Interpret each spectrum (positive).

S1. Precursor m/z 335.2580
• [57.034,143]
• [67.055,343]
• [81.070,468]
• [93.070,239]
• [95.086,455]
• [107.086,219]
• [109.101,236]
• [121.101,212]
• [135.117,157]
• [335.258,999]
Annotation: Tentatively the lipid MG 18:3 (C21H36O4, [M+H-H2O]+). Estimated probability 0.68. Elutes at 418 s.

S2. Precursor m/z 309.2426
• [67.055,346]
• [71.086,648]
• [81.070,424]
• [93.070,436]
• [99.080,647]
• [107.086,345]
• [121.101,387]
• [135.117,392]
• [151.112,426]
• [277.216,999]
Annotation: Fragment formulas: 277.216 C18H29O2+, 71.086 C5H11+. Tentatively the lipid FA 18:3;O methyl ester (C19H32O3, [M+H]+). Estimated probability 0.63. Elutes at 407 s.

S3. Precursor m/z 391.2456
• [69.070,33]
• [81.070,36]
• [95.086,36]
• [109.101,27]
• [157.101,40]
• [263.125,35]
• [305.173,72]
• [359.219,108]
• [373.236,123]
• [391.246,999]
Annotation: Tentative composition C21H36NaO5+. Estimated probability 0.80. Elutes at 413 s.

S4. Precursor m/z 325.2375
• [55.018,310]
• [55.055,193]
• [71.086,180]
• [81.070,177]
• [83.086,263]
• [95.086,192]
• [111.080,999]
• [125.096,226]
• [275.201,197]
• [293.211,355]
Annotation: Fragments: 293.211 C18H29O3+, 111.080 C7H11O+. Tentatively the lipid FA 18:3;O2 methyl ester (C19H32O4, [M+H]+). Estimated probability 0.52. Elutes at 405 s.

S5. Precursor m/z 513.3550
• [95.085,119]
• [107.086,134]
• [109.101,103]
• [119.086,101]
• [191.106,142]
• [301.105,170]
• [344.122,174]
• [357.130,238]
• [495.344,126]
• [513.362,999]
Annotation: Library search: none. Formula: undetermined. Neutral losses: H2O to 495.344. Low-mass fragments fit 119.086 C9H11+, 109.101 C8H13+, 107.086 C8H11+, 95.085 C7H11+. Elutes at 424 s.

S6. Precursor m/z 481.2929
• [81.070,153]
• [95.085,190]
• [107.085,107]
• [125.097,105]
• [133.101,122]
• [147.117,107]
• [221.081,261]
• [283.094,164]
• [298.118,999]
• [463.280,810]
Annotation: Tentative composition C28H42NaO5+. This ion alone may not settle the call. Estimated probability 0.88. Elutes at 419 s.

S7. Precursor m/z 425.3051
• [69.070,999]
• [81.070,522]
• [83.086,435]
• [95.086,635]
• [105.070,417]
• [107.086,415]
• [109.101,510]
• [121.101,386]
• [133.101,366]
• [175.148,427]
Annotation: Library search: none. Ranked ion formulas (unconfirmed): C28H41O3+ (score 0.90, explains 96%). Low-mass fragments fit 109.101 C8H13+, 95.086 C7H11+, 83.086 C6H11+, 81.070 C6H9+, 69.070 C5H9+. Elutes at 423 s.

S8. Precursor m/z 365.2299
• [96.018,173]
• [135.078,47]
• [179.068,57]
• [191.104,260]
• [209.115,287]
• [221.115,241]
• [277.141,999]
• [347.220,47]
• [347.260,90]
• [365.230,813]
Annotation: Ion C19H34NaO5+, likely [M+Na]+ of C19H34O5; structure open. A better scan would help confirm this. Estimated probability 0.90. Elutes at 397 s.

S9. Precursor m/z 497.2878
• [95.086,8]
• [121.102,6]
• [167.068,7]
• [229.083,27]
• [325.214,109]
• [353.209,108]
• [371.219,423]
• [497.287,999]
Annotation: Fragments: 371.219 C21H32NaO4+, 353.209 C21H30NaO3+, 325.214 C20H30NaO2+, 229.083 C12H14NaO3+. Ion C28H42NaO6+, likely [M+Na]+ of C28H42O6; structure open. Class: Prenol lipids. Estimated probability 0.84. Elutes at 399 s.

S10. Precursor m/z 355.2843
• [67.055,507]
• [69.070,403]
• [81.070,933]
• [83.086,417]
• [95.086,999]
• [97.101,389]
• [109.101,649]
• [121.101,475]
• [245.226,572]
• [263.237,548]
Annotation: Ion C21H39O4+, likely [M+H]+ of C21H38O4; structure open. Estimated probability 0.97. Elutes at 382 s.

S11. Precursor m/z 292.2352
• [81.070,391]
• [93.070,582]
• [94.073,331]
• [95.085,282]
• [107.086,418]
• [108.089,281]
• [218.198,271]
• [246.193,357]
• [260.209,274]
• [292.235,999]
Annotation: Composition C19H31O2+; not identified further. What was isolated is the M+1 isotope of that ion. Elutes at 395 s.

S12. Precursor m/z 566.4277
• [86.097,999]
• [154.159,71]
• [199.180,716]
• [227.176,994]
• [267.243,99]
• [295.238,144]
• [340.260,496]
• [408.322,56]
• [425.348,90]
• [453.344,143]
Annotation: Fragments: 227.176 C12H23N2O2+, 86.097 C5H12N+. Tentatively Viscumamide, CCC(C)C1NC(=O)C(CC(C)C)NC(=O)C(C(C)CC)NC(=O)C(CC(C)C)NC(=O)C(CC(C)C)NC1=O or a related isomer (C30H55N5O5, [M+H]+). Class: Carboxylic acids and derivatives. Estimated probability 0.51. Elutes at 386 s.
Ranked candidates for C30H55N5O5 [M+H]+: CC(C)CC1NC(=O)C(CC(C)C)NC(=O)C(CC(C)C)NC(=O)C(CC(C)C)NC(=O)C(CC(C)C)NC1=O, p=0.19; Viscumamide, CCC(C)C1NC(=O)C(CC(C)C)NC(=O)C(C(C)CC)NC(=O)C(CC(C)C)NC(=O)C(CC(C)C)NC1=O, p=0.13; Clavatustide C, CCC(C)C1NC(=O)C(CC(C)C)NC(=O)C(CC(C)C)NC(=O)C(CC(C)C)NC(=O)C(C(C)CC)NC1=O, p=0.07; Cyclo-(L-Ile-Leu-Leu-Leu-Leu), CCC(C)C1NC(=O)C(CC(C)C)NC(=O)C(CC(C)C)NC(=O)C(CC(C)C)NC(=O)C(CC(C)C)NC1=O, p=0.07; none of these, p=0.54

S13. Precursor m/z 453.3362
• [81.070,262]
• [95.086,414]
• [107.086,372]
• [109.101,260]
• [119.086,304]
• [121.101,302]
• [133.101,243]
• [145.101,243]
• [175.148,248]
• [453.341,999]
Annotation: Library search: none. Ranked ion formulas (unconfirmed): C30H45O3+ (score 0.97, explains 95%). If C30H45O3+: assigned ions: 119.086 C9H11+, 107.086 C8H11+, 95.086 C7H11+. Elutes at 387 s.

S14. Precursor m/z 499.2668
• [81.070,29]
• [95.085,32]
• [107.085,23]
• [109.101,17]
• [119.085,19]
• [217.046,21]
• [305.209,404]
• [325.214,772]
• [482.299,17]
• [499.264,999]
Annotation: Tentative composition C27H40NaO7+. Estimated probability 0.76. Elutes at 419 s.

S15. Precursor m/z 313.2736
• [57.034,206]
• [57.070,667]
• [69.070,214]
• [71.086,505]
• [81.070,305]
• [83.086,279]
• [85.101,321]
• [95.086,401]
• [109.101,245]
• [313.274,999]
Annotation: Likely the lipid MG 16:0 (C19H38O4, [M+H-H2O]+). Estimated probability 0.82. Elutes at 380 s.

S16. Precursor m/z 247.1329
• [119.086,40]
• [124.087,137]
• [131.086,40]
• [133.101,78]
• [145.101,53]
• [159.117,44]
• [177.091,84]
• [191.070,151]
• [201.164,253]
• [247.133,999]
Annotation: Tentative composition C15H19O3+. Estimated probability 0.53. Elutes at 382 s.

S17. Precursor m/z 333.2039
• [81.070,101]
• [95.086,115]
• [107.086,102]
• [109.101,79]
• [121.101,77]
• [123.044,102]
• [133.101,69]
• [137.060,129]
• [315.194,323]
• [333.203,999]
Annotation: Tentative composition C18H30NaO4+. A better scan would help confirm this. Estimated probability 0.75. Elutes at 385 s.

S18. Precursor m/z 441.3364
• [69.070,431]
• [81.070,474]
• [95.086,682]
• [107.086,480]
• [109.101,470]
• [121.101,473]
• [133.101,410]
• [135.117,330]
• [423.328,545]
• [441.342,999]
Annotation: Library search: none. Formula: undetermined. Low-mass fragments fit 109.101 C8H13+, 107.086 C8H11+, 95.086 C7H11+, 81.070 C6H9+, 69.070 C5H9+. Elutes at 379 s.

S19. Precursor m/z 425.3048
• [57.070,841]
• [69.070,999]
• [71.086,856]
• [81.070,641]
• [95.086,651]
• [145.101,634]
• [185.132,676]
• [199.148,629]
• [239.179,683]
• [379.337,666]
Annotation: Peaks explained: 71.086 C5H11+, 69.070 C5H9+, 57.070 C4H9+. Tentative composition C28H41O3+. Estimated probability 0.55. Elutes at 400 s.

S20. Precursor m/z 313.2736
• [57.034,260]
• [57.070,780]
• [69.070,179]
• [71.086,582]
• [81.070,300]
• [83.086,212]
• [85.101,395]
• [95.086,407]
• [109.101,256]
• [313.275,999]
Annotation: Likely the lipid MG 16:0 (C19H38O4, [M+H-H2O]+). Estimated probability 0.83. Elutes at 406 s.

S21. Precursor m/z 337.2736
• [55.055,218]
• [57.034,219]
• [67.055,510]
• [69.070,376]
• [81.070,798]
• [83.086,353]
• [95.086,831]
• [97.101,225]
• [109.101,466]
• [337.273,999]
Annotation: Main product ions: 95.086 C7H11+, 81.070 C6H9+, 67.055 C5H7+. Likely the lipid MG 18:2 (C21H38O4, [M+H-H2O]+). Estimated probability 0.70. Elutes at 380 s.

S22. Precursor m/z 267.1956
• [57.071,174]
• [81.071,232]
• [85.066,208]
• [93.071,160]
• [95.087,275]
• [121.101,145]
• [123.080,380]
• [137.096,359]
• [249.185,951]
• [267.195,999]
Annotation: Ion C16H27O3+, likely [M+H]+ of C16H26O3; structure open. Estimated probability 0.81. Elutes at 372 s.
Ranked candidates for C16H26O3 [M+H]+: 9-(5-propylfuran-2-yl)nonanoic acid, CCCc1ccc(CCCCCCCCC(=O)O)o1, p=0.24; 5-Butyl-2-furanoctanoic acid, CCCCc1ccc(CCCCCCCC(=O)O)o1, p=0.13; none of these, p=0.63

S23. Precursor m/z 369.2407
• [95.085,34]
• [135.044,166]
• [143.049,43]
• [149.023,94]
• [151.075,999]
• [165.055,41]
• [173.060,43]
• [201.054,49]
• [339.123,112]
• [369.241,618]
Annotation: Tentative composition C22H34NaO3+. This ion alone may not settle the call. Estimated probability 0.69. Elutes at 376 s.

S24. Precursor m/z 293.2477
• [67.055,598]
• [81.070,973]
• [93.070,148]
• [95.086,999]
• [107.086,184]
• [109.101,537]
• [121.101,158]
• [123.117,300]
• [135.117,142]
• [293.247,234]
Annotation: Peaks explained: 123.117 C9H15+, 109.101 C8H13+, 107.086 C8H11+, 95.086 C7H11+, 81.070 C6H9+, 67.055 C5H7+. Tentatively the lipid FA 18:3 methyl ester (C19H32O2, [M+H]+). Estimated probability 0.59. Elutes at 426 s.

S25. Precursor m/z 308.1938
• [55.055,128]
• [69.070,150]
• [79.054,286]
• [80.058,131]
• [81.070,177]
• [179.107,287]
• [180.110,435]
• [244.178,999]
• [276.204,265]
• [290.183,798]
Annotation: Composition C18H27O4+; not identified further. What was isolated is the M+1 isotope of that ion. Elutes at 376 s.

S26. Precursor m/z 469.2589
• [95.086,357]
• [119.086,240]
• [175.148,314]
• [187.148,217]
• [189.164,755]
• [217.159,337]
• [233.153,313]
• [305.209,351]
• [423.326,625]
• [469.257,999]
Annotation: Tentative composition C28H37O6+. This ion alone may not settle the call. Estimated probability 0.75. Elutes at 410 s.

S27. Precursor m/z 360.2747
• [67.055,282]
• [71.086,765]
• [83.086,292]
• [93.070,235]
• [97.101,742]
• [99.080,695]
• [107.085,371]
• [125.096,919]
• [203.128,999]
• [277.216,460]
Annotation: Ion C19H38NO5+, likely [M+NH4]+ of C19H34O5; structure open. Estimated probability 0.88. Elutes at 398 s.
Ranked candidates for C19H34O5 [M+NH4]+: 10-nonanoyloxy-10-oxodecanoic acid, CCCCCCCCC(=O)OC(=O)CCCCCCCCC(=O)O, p=0.08; 9-decanoyloxy-9-oxononanoic acid, CCCCCCCCCC(=O)OC(=O)CCCCCCCC(=O)O, p=0.04; none of these, p=0.88

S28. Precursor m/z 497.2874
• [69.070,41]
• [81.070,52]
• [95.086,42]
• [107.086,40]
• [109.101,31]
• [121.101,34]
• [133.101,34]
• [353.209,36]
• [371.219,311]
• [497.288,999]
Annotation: Ion C28H42NaO6+, likely [M+Na]+ of C28H42O6; structure open. Estimated probability 0.79. Elutes at 425 s.

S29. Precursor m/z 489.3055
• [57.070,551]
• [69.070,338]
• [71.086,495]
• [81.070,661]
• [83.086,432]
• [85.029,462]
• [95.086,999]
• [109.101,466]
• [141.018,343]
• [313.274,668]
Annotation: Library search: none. Ranked ion formulas (unconfirmed): C25H45O9+ (score 0.66, explains 94%). Top candidate: [M+H]+ of C25H44O9. Neutral losses: C6H8O6 to 313.274. Low-mass fragments fit 109.101 C8H13+, 95.086 C7H11+, 85.029 C4H5O2+, 81.070 C6H9+, 71.086 C5H11+. Elutes at 397 s.

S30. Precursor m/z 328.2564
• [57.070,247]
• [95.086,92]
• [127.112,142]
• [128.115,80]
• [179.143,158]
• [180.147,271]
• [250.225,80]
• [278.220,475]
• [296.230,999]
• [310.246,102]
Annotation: Tentative composition C19H35O4+. What was isolated is the M+1 isotope of that ion. Elutes at 422 s.

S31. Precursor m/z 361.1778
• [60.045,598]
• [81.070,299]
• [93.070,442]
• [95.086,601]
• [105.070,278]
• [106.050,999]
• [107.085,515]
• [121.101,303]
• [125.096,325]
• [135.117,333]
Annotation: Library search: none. Formula: undetermined. Low-mass fragments fit 107.085 C8H11+, 106.050 C3H8NO3+, 95.086 C7H11+, 93.070 C7H9+, 60.045 C2H6NO+. Elutes at 395 s.

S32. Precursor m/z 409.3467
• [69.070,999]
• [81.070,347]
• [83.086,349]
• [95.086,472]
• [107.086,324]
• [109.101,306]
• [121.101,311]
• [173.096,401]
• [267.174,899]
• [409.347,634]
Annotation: Composition C29H45O+; not identified further. A better scan would help confirm this. Estimated probability 0.97. Elutes at 418 s.

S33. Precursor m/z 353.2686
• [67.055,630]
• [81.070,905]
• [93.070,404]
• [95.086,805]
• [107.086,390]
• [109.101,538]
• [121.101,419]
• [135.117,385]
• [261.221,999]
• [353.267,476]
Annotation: Tentatively the lipid MG 18:3 (C21H36O4, [M+H]+). Estimated probability 0.57. Elutes at 416 s.

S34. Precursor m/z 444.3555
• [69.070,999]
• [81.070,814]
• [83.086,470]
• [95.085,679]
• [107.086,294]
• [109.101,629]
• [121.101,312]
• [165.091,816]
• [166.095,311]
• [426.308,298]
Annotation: Composition C29H47O3+; not identified further. Class: Prenol lipids. What was isolated is the M+1 isotope of that ion. Estimated probability 0.98. Elutes at 429 s.

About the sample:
Source given for the study: environmental samples
Acquired on: Q Exactive
Method: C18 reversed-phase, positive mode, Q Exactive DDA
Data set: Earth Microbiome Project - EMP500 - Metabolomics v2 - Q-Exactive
